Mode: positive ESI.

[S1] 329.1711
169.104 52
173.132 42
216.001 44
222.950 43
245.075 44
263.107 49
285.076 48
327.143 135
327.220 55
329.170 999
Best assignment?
Ion formula probably C18H26NaO4+. Another ion of the same compound would help confirm this. It comes off at 3.0 min.

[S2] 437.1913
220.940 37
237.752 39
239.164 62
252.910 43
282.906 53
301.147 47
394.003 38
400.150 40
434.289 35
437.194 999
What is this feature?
Ion formula probably C24H30NaO6+. Another ion of the same compound would help confirm this. It comes off at 3.8 min.

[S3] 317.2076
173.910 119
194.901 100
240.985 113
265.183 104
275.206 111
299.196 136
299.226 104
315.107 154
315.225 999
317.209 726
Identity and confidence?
Ion formula probably C18H30NaO3+. Another ion of the same compound would help confirm this. Much of the strong signal is not assigned to this ion. It comes off at 4.6 min.

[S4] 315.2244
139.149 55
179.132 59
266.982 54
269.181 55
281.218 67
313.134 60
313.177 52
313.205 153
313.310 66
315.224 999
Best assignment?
Ion formula probably C14H32N2NaO4+. Another ion of the same compound would help confirm this. It comes off at 4.8 min.

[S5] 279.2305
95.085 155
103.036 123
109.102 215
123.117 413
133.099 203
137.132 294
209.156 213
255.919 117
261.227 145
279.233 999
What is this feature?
Ion formula probably C18H31O2+. It comes off at 5.1 min.

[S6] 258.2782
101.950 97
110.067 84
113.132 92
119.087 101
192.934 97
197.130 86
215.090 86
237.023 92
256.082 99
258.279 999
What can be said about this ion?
Ion formula probably C16H36NO+. This scan alone may not settle the call. It comes off at 5.3 min.

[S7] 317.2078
137.134 114 C10H17+
207.210 241
225.221 311 C15H29O+
235.207 511 C16H27O+
236.211 106
253.216 159
271.228 99
281.247 349
315.227 234
317.209 999 C18H30NaO3+ (precursor)
What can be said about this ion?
Ion formula probably C18H30NaO3+. Another ion of the same compound would help confirm this. It comes off at 5.7 min.

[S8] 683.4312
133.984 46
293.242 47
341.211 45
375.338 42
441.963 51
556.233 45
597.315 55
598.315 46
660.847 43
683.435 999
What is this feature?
Ion formula probably C35H64NaO11+. Another ion of the same compound would help confirm this. It comes off at 6.2 min.

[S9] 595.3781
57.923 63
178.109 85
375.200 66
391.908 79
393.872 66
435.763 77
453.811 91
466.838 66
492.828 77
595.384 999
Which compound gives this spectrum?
Ion formula probably C31H56NaO9+. Another ion of the same compound would help confirm this. It comes off at 6.3 min.

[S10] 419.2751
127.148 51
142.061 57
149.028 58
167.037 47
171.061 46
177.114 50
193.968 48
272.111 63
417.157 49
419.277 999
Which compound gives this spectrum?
Ion formula probably C23H40NaO5+. Another ion of the same compound would help confirm this. It comes off at 6.5 min.

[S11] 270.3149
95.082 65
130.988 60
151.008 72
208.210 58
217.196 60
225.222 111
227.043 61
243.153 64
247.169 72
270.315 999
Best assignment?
Ion formula probably C18H40N+. This scan alone may not settle the call. It comes off at 6.5 min.

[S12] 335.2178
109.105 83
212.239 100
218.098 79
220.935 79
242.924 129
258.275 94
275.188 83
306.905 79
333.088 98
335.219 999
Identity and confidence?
Ion formula probably C18H32NaO4+. Another ion of the same compound would help confirm this. It comes off at 6.9 min.

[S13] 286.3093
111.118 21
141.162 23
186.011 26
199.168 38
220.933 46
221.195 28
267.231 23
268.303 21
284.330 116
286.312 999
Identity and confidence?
Ion formula probably C18H40NO+. This scan alone may not settle the call. It comes off at 7.0 min.

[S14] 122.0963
92.051 44 C6H6N+
93.058 64
105.072 60
105.953 45
106.067 51
107.072 119
122.097 999 C8H12N+ (precursor)
Which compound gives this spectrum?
Ion C8H12N+, likely [M+H]+ of C8H11N; structure open. It comes off at 7.1 min.
Chance of each structure for C8H11N [M+H]+: 0.16 N,N-Dimethylaniline, CN(C)c1ccccc1; 0.07 3,4-Dimethylaniline, Cc1ccc(N)cc1C; 0.06 2,6-Xylidine, Cc1cccc(C)c1N; 0.05 2,5-Xylidine, Cc1ccc(C)c(N)c1; 0.04 2,4-Dimethylaniline, Cc1ccc(N)c(C)c1; 0.62 something else

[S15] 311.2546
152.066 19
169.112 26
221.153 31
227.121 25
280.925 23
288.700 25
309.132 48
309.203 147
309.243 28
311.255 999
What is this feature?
Ion formula probably C14H35N2O5+. Another ion of the same compound would help confirm this. It comes off at 7.2 min.

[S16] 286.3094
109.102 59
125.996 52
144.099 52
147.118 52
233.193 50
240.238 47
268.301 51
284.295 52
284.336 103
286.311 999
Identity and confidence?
Ion formula probably C18H40NO+. This scan alone may not settle the call. It comes off at 8.1 min.

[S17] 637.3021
226.953 108
237.955 95
337.028 222
393.087 111 C15H23O8P2+
470.125 92
525.181 224 C25H35O8P2+
526.180 98
581.245 349 C29H43O8P2+
582.247 142
637.307 999 C33H51O8P2+ (precursor)
Annotation?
Ion formula probably C33H51O8P2+. This scan alone may not settle the call. It comes off at 8.5 min.
Chance of each structure for C33H50O8P2 [M+H]+: 0.26 CC(C)(C)c1ccc(OP2(=O)OCC3(CO2)COP(=O)(Oc2ccc(C(C)(C)C)cc2C(C)(C)C)OC3)c(C(C)(C)C)c1; 0.74 something else

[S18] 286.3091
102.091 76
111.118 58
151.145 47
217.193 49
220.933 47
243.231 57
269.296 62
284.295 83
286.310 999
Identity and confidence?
Ion formula probably C18H40NO+. This scan alone may not settle the call. It comes off at 8.6 min.

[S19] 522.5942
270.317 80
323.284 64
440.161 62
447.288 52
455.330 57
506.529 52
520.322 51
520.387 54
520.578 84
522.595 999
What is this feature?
Ion formula probably C36H76N+. This scan alone may not settle the call. It comes off at 8.7 min.

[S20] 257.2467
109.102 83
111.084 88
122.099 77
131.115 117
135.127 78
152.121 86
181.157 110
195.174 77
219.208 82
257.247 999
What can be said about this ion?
Ion formula probably C16H33O2+. This scan alone may not settle the call. It comes off at 8.8 min.

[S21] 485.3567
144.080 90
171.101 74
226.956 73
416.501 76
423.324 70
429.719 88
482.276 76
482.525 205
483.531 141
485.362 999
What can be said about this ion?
Ion formula probably C29H50NaO4+. Another ion of the same compound would help confirm this. It comes off at 9.1 min.

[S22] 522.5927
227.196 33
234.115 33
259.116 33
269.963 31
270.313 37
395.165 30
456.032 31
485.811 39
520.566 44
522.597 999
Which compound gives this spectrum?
Ion formula probably C36H76N+. This scan alone may not settle the call. It comes off at 9.3 min.

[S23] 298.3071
158.194 61
158.966 83
184.888 78
209.130 69
219.175 76
252.129 64
256.264 999 C16H34NO+
257.269 288
283.176 137
298.310 242 C19H40NO+ (precursor)
Best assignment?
Ion formula probably C19H40NO+. It comes off at 9.3 min.

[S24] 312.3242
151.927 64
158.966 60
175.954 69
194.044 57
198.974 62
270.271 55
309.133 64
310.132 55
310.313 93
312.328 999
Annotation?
Ion formula probably C20H42NO+. This scan alone may not settle the call. It comes off at 9.5 min.

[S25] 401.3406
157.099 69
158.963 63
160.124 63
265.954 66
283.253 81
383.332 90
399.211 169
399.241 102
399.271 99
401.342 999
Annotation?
Ion formula probably C27H45O2+. It comes off at 9.6 min.

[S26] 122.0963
92.050 72 C6H6N+
94.061 42
106.066 122 C7H8N+
107.073 192
108.077 53
122.097 999 C8H12N+ (precursor)
Best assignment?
Ion C8H12N+, likely [M+H]+ of C8H11N; structure open. This scan alone may not settle the call. It comes off at 9.7 min.
Chance of each structure for C8H11N [M+H]+: 0.42 N,N-Dimethylaniline, CN(C)c1ccccc1; 0.04 2,4,6-Trimethylpyridine, Cc1cc(C)nc(C)c1; 0.54 something else

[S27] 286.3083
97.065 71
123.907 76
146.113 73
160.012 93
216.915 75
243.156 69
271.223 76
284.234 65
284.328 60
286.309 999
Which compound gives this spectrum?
Ion formula probably C18H40NO+. This scan alone may not settle the call. It comes off at 9.7 min.

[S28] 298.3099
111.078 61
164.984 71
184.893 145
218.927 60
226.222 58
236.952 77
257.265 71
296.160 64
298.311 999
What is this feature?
Ion formula probably C19H40NO+. It comes off at 9.8 min.

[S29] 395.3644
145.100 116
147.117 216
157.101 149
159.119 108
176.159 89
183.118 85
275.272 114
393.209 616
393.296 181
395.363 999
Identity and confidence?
Ion formula probably C29H47+. This scan alone may not settle the call. It comes off at 10.1 min.

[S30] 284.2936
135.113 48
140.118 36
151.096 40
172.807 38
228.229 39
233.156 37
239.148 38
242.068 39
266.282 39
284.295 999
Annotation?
Ion formula probably C18H38NO+. This scan alone may not settle the call. It comes off at 10.1 min.

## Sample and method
Organism: Cyanobacteria
Acquired on: maXis
Preparation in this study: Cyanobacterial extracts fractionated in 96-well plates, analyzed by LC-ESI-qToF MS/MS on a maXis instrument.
Method: LC-ESI-qToF MS/MS, maXis
Study: Cyanobacteria
